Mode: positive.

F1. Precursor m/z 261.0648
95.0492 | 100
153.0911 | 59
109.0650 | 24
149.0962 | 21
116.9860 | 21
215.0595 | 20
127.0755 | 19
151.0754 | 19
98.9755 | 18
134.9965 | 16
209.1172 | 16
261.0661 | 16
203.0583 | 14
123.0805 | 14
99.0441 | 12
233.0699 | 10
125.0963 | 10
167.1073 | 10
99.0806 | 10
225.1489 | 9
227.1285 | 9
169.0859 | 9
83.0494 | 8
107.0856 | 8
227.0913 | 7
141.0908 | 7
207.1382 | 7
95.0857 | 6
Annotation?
Reads as calcium adduct ion (CaC9H17O6+). (p = 0.55). It comes off at 1.5 min.

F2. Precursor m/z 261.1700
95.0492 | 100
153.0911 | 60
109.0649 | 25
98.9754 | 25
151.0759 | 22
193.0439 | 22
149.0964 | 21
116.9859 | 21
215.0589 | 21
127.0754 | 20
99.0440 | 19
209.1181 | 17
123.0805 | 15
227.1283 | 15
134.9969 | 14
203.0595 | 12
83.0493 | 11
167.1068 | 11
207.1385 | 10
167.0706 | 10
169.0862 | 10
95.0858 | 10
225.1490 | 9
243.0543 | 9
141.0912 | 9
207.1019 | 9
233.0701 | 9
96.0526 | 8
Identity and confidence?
Ion formula probably C13H25O5+. (p = 0.61). It comes off at 1.5 min.
Peaks:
- m/z 83.0493 C5H7O+ loss of C8H18O4
- m/z 95.0492 C6H7O+ loss of C7H18O4
- m/z 95.0858 C7H11+ loss of C6H14O5
- m/z 99.0440 C5H7O2+ loss of C8H18O3
- m/z 109.0649 C7H9O+ loss of C6H16O4
- m/z 123.0805 C8H11O+ loss of C5H14O4
- m/z 127.0754 C7H11O2+ loss of C6H14O3
- m/z 141.0912 C8H13O2+ loss of C5H12O3
- m/z 149.0964 C10H13O+ loss of C3H12O4
- m/z 167.1068 C10H15O2+ loss of C3H10O3
- m/z 207.1385 C13H19O2+ loss of 3 H2O
- m/z 209.1181 C12H17O3+ loss of CH8O2
- m/z 225.1490 C13H21O3+ loss of 2 H2O
- m/z 227.1283 C12H19O4+ loss of CH6O

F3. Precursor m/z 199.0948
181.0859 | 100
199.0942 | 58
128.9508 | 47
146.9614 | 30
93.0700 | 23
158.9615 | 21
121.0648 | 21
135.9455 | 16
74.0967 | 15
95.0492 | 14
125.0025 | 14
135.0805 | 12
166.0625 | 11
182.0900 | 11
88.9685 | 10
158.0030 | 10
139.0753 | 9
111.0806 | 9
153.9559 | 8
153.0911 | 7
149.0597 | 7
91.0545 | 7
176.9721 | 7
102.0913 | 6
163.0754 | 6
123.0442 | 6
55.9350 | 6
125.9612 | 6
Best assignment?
By mass alone: 93.0700 C7H9+, 91.0545 C7H7+. It comes off at 1.5 min.

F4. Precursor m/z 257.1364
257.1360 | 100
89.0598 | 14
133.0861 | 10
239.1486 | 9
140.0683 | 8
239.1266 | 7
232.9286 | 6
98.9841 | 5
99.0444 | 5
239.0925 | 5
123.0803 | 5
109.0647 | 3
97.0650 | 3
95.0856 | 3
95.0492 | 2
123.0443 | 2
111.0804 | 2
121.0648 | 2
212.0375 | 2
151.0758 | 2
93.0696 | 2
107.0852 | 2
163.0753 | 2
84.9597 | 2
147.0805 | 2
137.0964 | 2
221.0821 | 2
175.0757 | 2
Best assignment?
Losses from the precursor: H2O to 239.1266. By mass alone: 107.0852 C8H11+, 95.0856 C7H11+, 93.0696 C7H9+, 89.0598 C4H9O2+. Often a marker: 89.0598 (polyethylene glycol unit); isomers are possible. It comes off at 1.5 min.

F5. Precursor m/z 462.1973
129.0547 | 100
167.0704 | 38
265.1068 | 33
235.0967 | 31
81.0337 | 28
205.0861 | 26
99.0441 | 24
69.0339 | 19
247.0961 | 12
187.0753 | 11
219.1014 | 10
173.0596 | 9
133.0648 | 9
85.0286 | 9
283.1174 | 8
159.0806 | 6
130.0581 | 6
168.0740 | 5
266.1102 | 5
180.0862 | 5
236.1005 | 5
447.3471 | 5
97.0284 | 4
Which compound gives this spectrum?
C20H32NO11+; most likely C20H28O11 as [M+NH4]+. No structure assigned. (p = 0.81). It comes off at 1.5 min.
Peaks:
- m/z 69.0339 C4H5O+
- m/z 81.0337 C5H5O+
- m/z 85.0286 C4H5O2+
- m/z 97.0284 C5H5O2+
- m/z 99.0441 C5H7O2+
- m/z 129.0547 C6H9O3+
- m/z 133.0648 C9H9O+
- m/z 159.0806 C11H11O+
- m/z 167.0704 C9H11O3+
- m/z 173.0596 C11H9O2+
- m/z 180.0862 C6H14NO5+
- m/z 187.0753 C12H11O2+
- m/z 205.0861 C12H13O3+
- m/z 219.1014 C13H15O3+
- m/z 235.0967 C13H15O4+
- m/z 247.0961 C14H15O4+
- m/z 265.1068 C14H17O5+ loss of C6H15NO6
- m/z 283.1174 C14H19O6+ loss of C6H13NO5

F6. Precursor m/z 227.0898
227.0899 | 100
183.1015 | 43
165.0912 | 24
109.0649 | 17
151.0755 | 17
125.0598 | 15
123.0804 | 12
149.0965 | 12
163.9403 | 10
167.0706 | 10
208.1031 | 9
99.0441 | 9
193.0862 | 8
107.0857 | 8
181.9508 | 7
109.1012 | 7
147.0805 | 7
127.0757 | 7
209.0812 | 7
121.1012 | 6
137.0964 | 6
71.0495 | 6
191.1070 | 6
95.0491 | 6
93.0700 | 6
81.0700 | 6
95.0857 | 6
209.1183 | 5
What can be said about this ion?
C11H15O5+; most likely C11H14O5 as [M+H]+. No structure assigned. This scan alone may not settle the call. (p = 0.72). It comes off at 1.5 min.
Candidates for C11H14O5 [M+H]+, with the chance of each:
- 4-(1,3-dihydroxypropan-2-yloxy)-3-methoxybenzaldehyde, COc1cc(C=O)ccc1OC(CO)CO 0.12
- 2-(4-hydroxy-3-methoxyphenyl)-1,3-dioxan-5-ol, COc1cc(C2OCC(O)CO2)ccc1O 0.03
- none of these 0.85
Peaks:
- m/z 71.0495 C4H7O+ loss of C7H8O4
- m/z 81.0700 C6H9+ loss of C5H6O5
- m/z 93.0700 C7H9+ loss of C4H6O5
- m/z 95.0491 C6H7O+ loss of C5H8O4
- m/z 95.0857 C7H11+ loss of C4H4O5
- m/z 99.0441 C5H7O2+ loss of C6H8O3
- m/z 107.0857 C8H11+ loss of C3H4O5
- m/z 109.0649 C7H9O+ loss of C4H6O4
- m/z 109.1012 C8H13+ loss of C3H2O5
- m/z 121.1012 C9H13+ loss of C2H2O5
- m/z 123.0804 C8H11O+ loss of C3H4O4
- m/z 125.0598 C7H9O2+ loss of C4H6O3
- m/z 127.0757 C7H11O2+ loss of C4H4O3
- m/z 137.0964 C9H13O+ loss of C2H2O4
- m/z 147.0805 C10H11O+ loss of CH4O4
- m/z 149.0965 C10H13O+ loss of CH2O4
- m/z 151.0755 C9H11O2+ loss of C2H4O3
- m/z 165.0912 C10H13O2+ loss of CH2O3
- m/z 167.0706 C9H11O3+ loss of C2H4O2
- m/z 183.1015 C10H15O3+ loss of CO2
- m/z 209.0812 C11H13O4+ loss of H2O
- m/z 227.0899 C11H15O5+ precursor

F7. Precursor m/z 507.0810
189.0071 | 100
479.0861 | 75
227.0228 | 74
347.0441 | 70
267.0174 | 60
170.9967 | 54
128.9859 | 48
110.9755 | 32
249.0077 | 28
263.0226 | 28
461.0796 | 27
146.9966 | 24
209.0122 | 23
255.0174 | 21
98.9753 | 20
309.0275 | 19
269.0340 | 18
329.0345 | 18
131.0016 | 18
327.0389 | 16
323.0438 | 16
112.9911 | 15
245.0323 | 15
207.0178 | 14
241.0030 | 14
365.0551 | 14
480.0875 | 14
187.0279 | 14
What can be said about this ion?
Likely metal adduct ion. (p = 0.75). It comes off at 1.5 min.

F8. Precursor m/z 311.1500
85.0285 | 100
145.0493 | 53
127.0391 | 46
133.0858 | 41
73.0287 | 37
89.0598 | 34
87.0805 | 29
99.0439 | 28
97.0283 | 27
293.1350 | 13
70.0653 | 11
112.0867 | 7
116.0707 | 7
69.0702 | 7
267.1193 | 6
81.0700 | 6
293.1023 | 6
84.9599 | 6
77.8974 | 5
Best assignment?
By mass alone: 116.0707 C5H10NO2+, 89.0598 C4H9O2+, 85.0285 C4H5O2+, 81.0700 C6H9+, 73.0287 C3H5O2+, 70.0653 C4H8N+, 69.0702 C5H9+. Often a marker: 89.0598 (polyethylene glycol unit); isomers are possible. It comes off at 1.5 min.

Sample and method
Sample origin: Homo sapiens
MS platform: Q Exactive
Study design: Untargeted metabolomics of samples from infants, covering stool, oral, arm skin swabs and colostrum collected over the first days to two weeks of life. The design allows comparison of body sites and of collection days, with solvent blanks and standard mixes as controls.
Material: feces
Extract: ethanol-water (9:1)
Method: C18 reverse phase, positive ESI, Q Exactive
Time: day 1
